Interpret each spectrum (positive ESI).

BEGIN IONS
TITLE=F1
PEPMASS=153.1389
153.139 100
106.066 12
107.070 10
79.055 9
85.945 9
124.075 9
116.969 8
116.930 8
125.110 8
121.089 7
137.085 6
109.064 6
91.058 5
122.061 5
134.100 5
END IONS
The ion is C9H17N2+. Retention 792 s.

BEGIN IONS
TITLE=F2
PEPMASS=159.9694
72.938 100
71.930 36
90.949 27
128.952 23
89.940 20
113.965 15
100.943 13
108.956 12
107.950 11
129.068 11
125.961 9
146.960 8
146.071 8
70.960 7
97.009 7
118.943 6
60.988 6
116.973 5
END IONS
Reads as inorganic or metal-containing ion. Retention 814 s.

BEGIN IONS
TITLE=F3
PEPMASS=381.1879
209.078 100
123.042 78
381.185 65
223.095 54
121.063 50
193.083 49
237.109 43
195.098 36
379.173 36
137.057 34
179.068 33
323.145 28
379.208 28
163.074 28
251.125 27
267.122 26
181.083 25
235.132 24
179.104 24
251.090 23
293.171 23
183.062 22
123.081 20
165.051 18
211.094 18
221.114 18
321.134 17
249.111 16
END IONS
Formula: undetermined. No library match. Retention 785 s.

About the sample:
Source: Vigna unguiculata
Instrument: maXis
Run details: extract: methanol; method: 2-fold diluted; strain: ADUA
Project: legume consumption untargeted MS data
